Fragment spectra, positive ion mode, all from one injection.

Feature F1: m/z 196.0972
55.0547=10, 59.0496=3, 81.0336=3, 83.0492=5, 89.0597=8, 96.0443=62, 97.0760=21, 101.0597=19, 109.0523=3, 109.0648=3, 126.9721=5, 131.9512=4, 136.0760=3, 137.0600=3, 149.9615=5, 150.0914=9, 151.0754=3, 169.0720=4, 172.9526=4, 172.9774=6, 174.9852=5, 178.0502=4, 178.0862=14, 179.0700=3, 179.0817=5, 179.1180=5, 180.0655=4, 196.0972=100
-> Ion formula probably C10H14NO3+. Confidence 0.59. RT = 0.6 min

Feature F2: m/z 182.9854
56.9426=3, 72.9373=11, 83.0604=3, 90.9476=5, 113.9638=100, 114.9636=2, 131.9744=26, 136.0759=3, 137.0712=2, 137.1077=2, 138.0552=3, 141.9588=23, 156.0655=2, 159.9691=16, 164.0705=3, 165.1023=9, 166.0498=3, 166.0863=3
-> Likely inorganic or metal-containing ion. Confidence 0.80. RT = 0.5 min

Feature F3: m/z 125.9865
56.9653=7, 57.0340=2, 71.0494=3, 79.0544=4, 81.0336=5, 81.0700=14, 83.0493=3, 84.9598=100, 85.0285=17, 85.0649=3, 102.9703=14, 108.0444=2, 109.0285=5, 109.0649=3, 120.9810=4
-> Likely calcium adduct ion: CaC3H4NO2+. Confidence 0.65. RT = 0.6 min

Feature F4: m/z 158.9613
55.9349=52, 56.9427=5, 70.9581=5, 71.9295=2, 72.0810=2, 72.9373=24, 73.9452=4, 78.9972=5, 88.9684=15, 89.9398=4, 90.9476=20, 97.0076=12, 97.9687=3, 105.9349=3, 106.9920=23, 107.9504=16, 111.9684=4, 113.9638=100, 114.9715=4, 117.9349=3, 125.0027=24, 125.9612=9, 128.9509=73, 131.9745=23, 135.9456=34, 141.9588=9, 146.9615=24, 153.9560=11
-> Likely inorganic or metal-containing ion. Confidence 0.80. RT = 0.0 min

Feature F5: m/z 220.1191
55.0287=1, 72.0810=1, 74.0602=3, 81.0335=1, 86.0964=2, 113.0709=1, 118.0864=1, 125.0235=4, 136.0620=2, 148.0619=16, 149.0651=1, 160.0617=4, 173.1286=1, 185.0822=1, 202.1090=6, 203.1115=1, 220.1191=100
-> Likely Zeatin, CC(=CCNc1nc[nH]c2ncnc1-2)CO (C10H13N5O, [M+H]+). Confidence 0.89. RT = 0.3 min.
Structure candidates for C10H13N5O [M+H]+, most likely first: Zeatin, CC(=CCNc1nc[nH]c2ncnc1-2)CO 0.89 | none of these 0.11

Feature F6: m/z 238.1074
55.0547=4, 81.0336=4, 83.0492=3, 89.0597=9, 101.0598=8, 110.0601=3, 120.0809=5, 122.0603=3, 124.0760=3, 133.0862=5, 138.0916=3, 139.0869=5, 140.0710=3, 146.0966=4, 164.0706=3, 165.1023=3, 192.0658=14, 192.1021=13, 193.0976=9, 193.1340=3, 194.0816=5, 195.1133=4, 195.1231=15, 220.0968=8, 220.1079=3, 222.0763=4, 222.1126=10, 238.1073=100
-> Ion C12H16NO4+, likely [M+H]+ of C12H15NO4; structure open. Confidence 0.88. RT = 0.6 min

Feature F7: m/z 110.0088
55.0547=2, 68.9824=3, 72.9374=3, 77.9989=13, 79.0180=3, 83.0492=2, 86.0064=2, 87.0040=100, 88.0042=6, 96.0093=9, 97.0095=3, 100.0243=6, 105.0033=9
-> Likely magnesium adduct ion: MgC3H4NO2+. Confidence 0.94. RT = 0.6 min

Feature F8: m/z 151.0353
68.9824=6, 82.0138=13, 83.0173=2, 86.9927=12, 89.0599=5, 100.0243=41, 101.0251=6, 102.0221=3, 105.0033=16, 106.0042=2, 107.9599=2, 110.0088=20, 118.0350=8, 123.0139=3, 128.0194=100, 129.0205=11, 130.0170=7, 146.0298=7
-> Likely magnesium adduct ion: MgC5H7N2O2+. Confidence 0.79. RT = 0.1 min

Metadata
Organism: Homo sapiens
MS platform: Q Exactive
Study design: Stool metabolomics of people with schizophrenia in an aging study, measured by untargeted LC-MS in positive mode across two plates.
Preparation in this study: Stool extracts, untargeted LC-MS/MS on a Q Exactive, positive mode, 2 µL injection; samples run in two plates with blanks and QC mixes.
Clinical group: schizophrenia
Material: stool
Method: positive mode, Q Exactive
Data set: Schizophrenia and aging study
Tags: Metabolomics, Stool, LC/MS
